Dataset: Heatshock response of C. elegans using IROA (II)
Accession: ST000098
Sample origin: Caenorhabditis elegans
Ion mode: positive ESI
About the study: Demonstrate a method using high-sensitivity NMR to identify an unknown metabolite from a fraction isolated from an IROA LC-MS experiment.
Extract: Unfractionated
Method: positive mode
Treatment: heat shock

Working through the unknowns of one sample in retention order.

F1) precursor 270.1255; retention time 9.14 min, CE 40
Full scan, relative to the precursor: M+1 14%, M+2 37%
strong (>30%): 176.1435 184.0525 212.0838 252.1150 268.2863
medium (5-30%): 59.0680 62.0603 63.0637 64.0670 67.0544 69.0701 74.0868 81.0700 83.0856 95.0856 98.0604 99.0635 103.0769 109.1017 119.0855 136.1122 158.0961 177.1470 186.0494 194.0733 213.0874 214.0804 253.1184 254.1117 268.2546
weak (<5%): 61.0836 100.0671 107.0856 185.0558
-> Ion formula probably C14H21ClNO2+.
Structure candidates for C14H20ClNO2 [M+H]+, most likely first: CCc1cccc(C)c1N(C(=O)CCl)C(C)CO 0.29; something else 0.71
Peak formulas, by exact mass: m/z 62.0603 C2H8NO+; m/z 67.0544 C5H7+; m/z 69.0701 C5H9+; m/z 81.0700 C6H9+ (loss of C8H12ClNO2); m/z 83.0856 C6H11+ (loss of C8H10ClNO2); m/z 95.0856 C7H11+ (loss of C7H10ClNO2); m/z 98.0604 C5H8NO+ (loss of C9H13ClO); m/z 107.0856 C8H11+ (loss of C6H10ClNO2); m/z 109.1017 C8H13+ (loss of C6H8ClNO2); m/z 119.0855 C9H11+ (loss of C5H10ClNO2); m/z 136.1122 C9H14N+ (loss of C5H7ClO2); m/z 158.0961 C11H12N+ (loss of C3H9ClO2); m/z 176.1435 C12H18N+ (loss of C2H3ClO2); m/z 184.0525 C9H11ClNO+ (loss of C5H10O); m/z 194.0733 C11H13ClN+ (loss of C3H8O2); m/z 212.0838 C11H15ClNO+ (loss of C3H6O); m/z 252.1150 C14H19ClNO+ (loss of H2O)

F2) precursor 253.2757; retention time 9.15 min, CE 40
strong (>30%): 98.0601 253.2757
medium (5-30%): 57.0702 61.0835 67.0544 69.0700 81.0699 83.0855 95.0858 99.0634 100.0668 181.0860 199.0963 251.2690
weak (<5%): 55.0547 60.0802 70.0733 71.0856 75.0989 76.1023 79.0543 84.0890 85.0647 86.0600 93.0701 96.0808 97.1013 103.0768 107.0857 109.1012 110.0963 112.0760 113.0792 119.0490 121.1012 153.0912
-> No confident match or formula. The spectrum may be mixed.

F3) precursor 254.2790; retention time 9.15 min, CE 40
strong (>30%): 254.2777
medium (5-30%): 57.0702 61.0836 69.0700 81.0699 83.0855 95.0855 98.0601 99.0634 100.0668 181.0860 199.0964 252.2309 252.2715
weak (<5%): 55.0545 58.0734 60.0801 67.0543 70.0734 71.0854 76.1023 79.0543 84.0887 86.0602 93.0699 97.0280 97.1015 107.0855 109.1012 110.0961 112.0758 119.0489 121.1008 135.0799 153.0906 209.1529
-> Not annotated. The spectrum may be mixed.
